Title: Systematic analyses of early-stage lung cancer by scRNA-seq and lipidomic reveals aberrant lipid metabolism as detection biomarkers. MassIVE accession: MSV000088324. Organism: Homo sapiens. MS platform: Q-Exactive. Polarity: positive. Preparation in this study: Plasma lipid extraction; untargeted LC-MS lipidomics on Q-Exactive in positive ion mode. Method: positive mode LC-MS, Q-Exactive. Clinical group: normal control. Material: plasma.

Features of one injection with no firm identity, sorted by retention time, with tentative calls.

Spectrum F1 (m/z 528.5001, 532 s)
57.0708 79 = C4H9+; 59.0613 28; 71.0864 100 = C5H11+; 85.1020 66 = C6H13+; 88.1128 15; 91.9287 7; 101.0607 32 = C5H9O2+; 111.0446 40 = C6H7O2+; 113.1330 7 = C8H17+; 129.0552 45 = C6H9O3+; 147.0653 27 = C6H11O4+; 205.0980 14; 311.2598 35; 329.2683 13 = C19H37O4+ (C13H29N lost); 469.3302 15; 471.3943 22; 511.4242 16; 511.4845 7
Interpretation: Likely formula C32H62O4 ([M+NH4]+, ion C32H66NO4+). Likely class: Fatty Acyls. (p = 0.87).
Possible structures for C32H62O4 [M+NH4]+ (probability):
  bis(11-methyldodecyl) hexanedioate, CC(C)CCCCCCCCCCOC(=O)CCCCC(=O)OCCCCCCCCCCC(C)C (16%)
  ditridecyl hexanedioate, CCCCCCCCCCCCCOC(=O)CCCCC(=O)OCCCCCCCCCCCCC (12%)
  none of these (72%)

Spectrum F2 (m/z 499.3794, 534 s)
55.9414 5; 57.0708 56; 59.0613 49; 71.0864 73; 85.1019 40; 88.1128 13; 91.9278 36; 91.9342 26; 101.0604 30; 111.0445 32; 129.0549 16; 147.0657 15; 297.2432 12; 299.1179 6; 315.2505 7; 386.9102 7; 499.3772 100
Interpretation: Low-mass fragments fit 88.1128 C5H14N+, 85.1019 C6H13+, 71.0864 C5H11+, 59.0613 C2H7N2+, 57.0708 C4H9+.

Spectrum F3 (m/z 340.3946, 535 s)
57.0707 11 = C4H9+; 59.0612 3; 62.0559 2; 69.0708 2 = C5H9+; 71.0863 10 = C5H11+; 83.0865 2 = C6H11+; 85.1018 4 = C6H13+; 91.9284 2; 91.9332 3; 153.1155 2; 217.1853 2; 340.3943 100 = precursor
Interpretation: Best ion formula, uncertain: C23H50N+. This scan alone may not settle the call. (p = 0.78)

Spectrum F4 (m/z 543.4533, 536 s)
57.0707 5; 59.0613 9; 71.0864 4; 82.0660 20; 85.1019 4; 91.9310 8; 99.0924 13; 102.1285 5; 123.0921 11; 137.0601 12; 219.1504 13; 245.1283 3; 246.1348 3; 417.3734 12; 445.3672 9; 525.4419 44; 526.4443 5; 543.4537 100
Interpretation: Ranked ion formulas (unconfirmed): C34H59N2O3+ (score 0.82, explains 85%). If right, neutral C34H58N2O3, [M+H]+. Assuming C34H59N2O3+: main product ions: 525.4419 C34H57N2O2+, 445.3672 C29H49O3+, 417.3734 C28H49O2+, 245.1283 C14H17N2O2+, 219.1504 C13H19N2O+, 137.0601 C8H9O2+, 123.0921 C7H11N2+, 102.1285 C6H16N+, 99.0924 C5H11N2+, 85.1019 C6H13+, 82.0660 C5H8N+, 71.0864 C5H11+, 59.0613 C2H7N2+, 57.0707 C4H9+.

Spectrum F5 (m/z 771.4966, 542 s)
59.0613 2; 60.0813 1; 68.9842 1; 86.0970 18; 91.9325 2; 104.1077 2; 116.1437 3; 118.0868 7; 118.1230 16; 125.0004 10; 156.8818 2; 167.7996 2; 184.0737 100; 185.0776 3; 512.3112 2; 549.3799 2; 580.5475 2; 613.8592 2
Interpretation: Low-mass fragments fit 118.1230 C6H16NO+, 118.0868 C5H12NO2+, 86.0970 C5H12N+.

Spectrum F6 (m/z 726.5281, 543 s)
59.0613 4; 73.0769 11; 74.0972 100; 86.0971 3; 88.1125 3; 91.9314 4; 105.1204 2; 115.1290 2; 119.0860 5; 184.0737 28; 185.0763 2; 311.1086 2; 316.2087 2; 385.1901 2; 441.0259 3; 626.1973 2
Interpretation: Low-mass fragments fit 74.0972 C4H12N+, 73.0769 C3H9N2+.

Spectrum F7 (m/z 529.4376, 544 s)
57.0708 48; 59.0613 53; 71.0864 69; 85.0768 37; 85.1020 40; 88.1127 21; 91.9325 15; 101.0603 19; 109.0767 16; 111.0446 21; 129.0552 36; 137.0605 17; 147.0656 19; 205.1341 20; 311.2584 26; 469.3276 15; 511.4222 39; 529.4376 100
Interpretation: Low-mass fragments fit 109.0767 C6H9N2+, 88.1127 C5H14N+, 85.1020 C6H13+, 85.0768 C4H9N2+, 71.0864 C5H11+, 59.0613 C2H7N2+, 57.0708 C4H9+. Ranked ion formulas (unconfirmed): C33H57N2O3+ (score 0.23, explains 75%).

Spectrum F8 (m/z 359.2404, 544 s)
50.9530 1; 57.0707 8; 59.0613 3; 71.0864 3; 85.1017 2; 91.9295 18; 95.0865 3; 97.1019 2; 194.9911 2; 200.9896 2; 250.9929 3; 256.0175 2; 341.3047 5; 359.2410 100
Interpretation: Composition C17H36NaO6+; not identified further. This ion alone may not settle the call.

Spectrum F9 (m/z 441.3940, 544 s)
57.0708 37 = C4H9+; 59.0613 100; 71.0865 46 = C5H11+; 71.0897 6; 85.1020 25 = C6H13+; 88.1127 5; 91.9275 11; 91.9334 19; 93.1052 5; 101.0606 38 = C5H9O2+; 111.0446 31 = C6H7O2+; 129.0549 33 = C6H9O3+; 147.0656 25 = C6H11O4+; 200.8376 5; 218.0747 5; 219.9496 5; 288.6984 5; 426.2816 5
Interpretation: Likely formula C27H52O4 ([M+H]+, ion C27H53O4+). Likely class: Fatty Acyls. (p = 0.88).
Possible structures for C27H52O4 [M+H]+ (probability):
  CCCCCCCCCCCCCOC(=O)CCCCC(=O)OCCCCCCCC (in silico) (14%)
  none of these (86%)

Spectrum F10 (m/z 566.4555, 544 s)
56.9838 3; 59.0612 15; 67.9298 3; 86.0972 21 = C5H12N+; 91.9291 7; 91.9339 4; 104.1076 100 = C5H14NO+; 125.0003 5 = C2H6O4P+; 146.8631 4; 184.0737 21; 208.1847 3; 263.7444 4; 452.0840 4; 486.0038 4; 546.0018 4; 566.4528 35 = precursor
Interpretation: Probably PC O-22:0, C30H64NO6P, as [M+H]+. (p = 0.79)

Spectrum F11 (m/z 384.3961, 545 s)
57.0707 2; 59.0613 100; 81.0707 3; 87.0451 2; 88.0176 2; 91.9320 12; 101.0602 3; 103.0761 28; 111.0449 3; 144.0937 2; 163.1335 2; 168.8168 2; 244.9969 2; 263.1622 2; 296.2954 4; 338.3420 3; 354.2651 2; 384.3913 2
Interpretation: Low-mass fragments fit 59.0613 C2H7N2+. Ranked ion formulas (unconfirmed): C23H50N3O+ (score 0.09, explains 51%).

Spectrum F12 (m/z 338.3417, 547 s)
57.0707 10 = C4H9+; 59.0612 20; 60.0819 7 = C3H10N+; 69.0708 22 = C5H9+; 71.0862 9 = C5H11+; 83.0861 9 = C6H11+; 86.0605 8 = C4H8NO+; 91.9302 45; 95.0863 6 = C7H11+; 215.0222 5; 321.3156 7 = C22H41O+ (NH3 lost); 338.3415 100 = precursor
Interpretation: Composition C22H44NO+; not identified further. (p = 1.00)

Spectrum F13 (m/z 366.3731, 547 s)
51.0708 3; 57.0708 4 = C4H9+; 69.0705 4; 88.0764 9 = C4H10NO+; 88.1128 57 = C5H14N+; 91.9289 18; 160.9450 4; 279.0983 4; 284.2952 96 = C18H38NO+ (C6H10 lost); 285.2986 9; 322.8211 4; 326.3416 24 = C21H44NO+ (C3H4 lost); 366.3734 100 = precursor
Interpretation: Likely formula C24H47NO ([M+H]+, ion C24H48NO+). (p = 0.73).
Possible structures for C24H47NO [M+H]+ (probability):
  N-cyclohexyloctadecanamide, CCCCCCCCCCCCCCCCCC(=O)NC1CCCCC1 (30%)
  amylamine-C19:1, CCCCCCCCC=CCCCCCCCCC(=O)NCCCCC (4%)
  none of these (66%)

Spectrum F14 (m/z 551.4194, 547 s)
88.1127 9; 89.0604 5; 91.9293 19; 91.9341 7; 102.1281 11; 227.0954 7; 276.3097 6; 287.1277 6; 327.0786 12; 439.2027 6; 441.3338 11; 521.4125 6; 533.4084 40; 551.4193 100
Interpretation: Neutral losses: H2O to 533.4084, CH2O to 521.4125. Low-mass fragments fit 102.1281 C6H16N+, 89.0604 C4H9O2+, 88.1127 C5H14N+.

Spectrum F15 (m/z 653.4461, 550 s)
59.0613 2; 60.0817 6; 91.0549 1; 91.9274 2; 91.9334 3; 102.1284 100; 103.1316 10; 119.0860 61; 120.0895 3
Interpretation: Low-mass fragments fit 119.0860 C9H11+, 102.1284 C6H16N+, 60.0817 C3H10N+.

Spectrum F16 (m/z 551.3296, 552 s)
57.0708 22 = C4H9+; 59.0613 5; 88.1129 5; 91.9322 24; 102.1283 5; 327.0396 4; 327.0784 100 = C18H16O4P+; 328.0819 7; 383.1408 68 = C22H24O4P+ (C12H24 lost); 384.1449 7; 406.6846 3; 439.2040 94 = C26H32O4P+ (C8H16 lost); 440.2073 18; 495.2672 61 = C30H40O4P+ (C4H8 lost); 496.2691 16; 505.9010 3; 533.4062 15; 551.3287 34 = precursor
Interpretation: [M+H]+ of C34H47O4P; best candidate, uncertain: bis(2,4-ditert-butylphenyl) phenyl phosphate, CC(C)(C)c1ccc(OP(=O)(Oc2ccccc2)Oc2ccc(C(C)(C)C)cc2C(C)(C)C)c(C(C)(C)C)c1. Likely class: Organic phosphoric acids and derivatives. (p = 0.68).
Possible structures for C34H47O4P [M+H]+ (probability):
  bis(2,4-ditert-butylphenyl) phenyl phosphate, CC(C)(C)c1ccc(OP(=O)(Oc2ccccc2)Oc2ccc(C(C)(C)C)cc2C(C)(C)C)c(C(C)(C)C)c1 (68%)
  none of these (32%)

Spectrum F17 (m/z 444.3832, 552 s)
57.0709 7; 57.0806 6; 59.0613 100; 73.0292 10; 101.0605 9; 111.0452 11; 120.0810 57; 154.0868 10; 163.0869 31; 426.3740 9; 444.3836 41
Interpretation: Best ion formula, uncertain: C29H50NO2+. This ion alone may not settle the call. Much of the strong signal is not assigned to this ion.

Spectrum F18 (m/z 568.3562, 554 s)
57.0708 19 = C4H9+; 59.0613 23; 73.0292 10; 88.1125 3; 104.1075 6; 251.0463 3; 327.0789 72 = C18H16O4P+; 328.0821 11; 383.1418 56 = C22H24O4P+ (C12H27N lost); 384.1465 4; 401.7065 3; 439.2043 100 = C26H32O4P+ (C8H19N lost); 440.2070 14; 471.5718 3; 495.2647 35 = C30H40O4P+ (C4H11N lost); 496.2737 5; 551.3306 56 = C34H48O4P+ (NH3 lost); 552.3322 16
Interpretation: Likely formula C34H47O4P ([M+NH4]+, ion C34H51NO4P+). Likely class: Organic phosphoric acids and derivatives. (p = 0.89).
Possible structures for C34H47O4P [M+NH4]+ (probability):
  bis(2,4-ditert-butylphenyl) phenyl phosphate, CC(C)(C)c1ccc(OP(=O)(Oc2ccccc2)Oc2ccc(C(C)(C)C)cc2C(C)(C)C)c(C(C)(C)C)c1 (44%)
  CC(C)(C)c1ccc(OP(=O)(Oc2ccc(C(C)(C)C)cc2)Oc2ccc(C(C)(C)C)cc2C(C)(C)C)cc1 (in silico) (4%)
  none of these (52%)

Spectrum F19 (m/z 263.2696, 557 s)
84.9605 1; 86.0971 13 = C5H12N+ (C9H23NO2 lost); 115.1359 1; 119.0195 2; 132.1386 100 = C7H18NO+ (C7H17NO lost); 133.1422 6; 162.0073 1; 219.1746 12
Interpretation: Best ion formula, uncertain: C14H35N2O2+. (p = 0.78)

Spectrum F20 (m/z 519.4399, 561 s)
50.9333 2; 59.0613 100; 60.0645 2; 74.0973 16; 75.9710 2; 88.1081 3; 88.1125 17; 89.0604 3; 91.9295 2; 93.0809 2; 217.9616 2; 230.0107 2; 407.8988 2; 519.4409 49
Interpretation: Composition C31H60NaO4+; not identified further. This ion alone may not settle the call. Much of the strong signal is not assigned to this ion.

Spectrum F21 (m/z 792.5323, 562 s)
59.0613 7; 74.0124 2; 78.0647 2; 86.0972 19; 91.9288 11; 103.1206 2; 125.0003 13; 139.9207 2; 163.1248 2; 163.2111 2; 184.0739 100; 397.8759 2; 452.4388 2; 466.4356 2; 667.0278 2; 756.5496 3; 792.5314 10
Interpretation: Low-mass fragments fit 86.0972 C5H12N+, 59.0613 C2H7N2+.

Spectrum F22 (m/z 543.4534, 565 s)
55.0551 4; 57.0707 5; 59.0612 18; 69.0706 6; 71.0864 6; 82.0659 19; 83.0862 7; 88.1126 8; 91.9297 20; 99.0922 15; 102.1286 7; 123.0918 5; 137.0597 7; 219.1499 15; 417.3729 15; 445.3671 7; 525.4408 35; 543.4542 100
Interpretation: Low-mass fragments fit 102.1286 C6H16N+, 99.0922 C5H11N2+, 88.1126 C5H14N+, 83.0862 C6H11+, 82.0659 C5H8N+, 71.0864 C5H11+, 69.0706 C5H9+, 59.0612 C2H7N2+, 57.0707 C4H9+, 55.0551 C4H7+.

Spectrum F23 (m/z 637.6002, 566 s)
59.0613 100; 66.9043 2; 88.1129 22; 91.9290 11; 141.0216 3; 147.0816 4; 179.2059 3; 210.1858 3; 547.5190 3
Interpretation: Low-mass fragments fit 88.1129 C5H14N+, 59.0613 C2H7N2+. Ranked ion formulas (unconfirmed): C43H77N2O+ (score 0.11, explains 77%).

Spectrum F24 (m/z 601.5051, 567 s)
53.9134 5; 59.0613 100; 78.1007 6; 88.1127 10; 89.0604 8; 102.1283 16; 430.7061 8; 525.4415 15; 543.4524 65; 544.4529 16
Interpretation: Low-mass fragments fit 102.1283 C6H16N+, 89.0604 C4H9O2+, 88.1127 C5H14N+, 59.0613 C2H7N2+.

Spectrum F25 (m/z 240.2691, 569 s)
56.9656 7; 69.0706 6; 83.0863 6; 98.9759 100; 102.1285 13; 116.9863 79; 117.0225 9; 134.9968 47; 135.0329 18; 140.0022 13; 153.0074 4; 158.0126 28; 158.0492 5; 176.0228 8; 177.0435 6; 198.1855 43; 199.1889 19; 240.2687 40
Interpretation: Composition C16H34N+; not identified further. This scan alone may not settle the call. Much of the strong signal is not assigned to this ion.
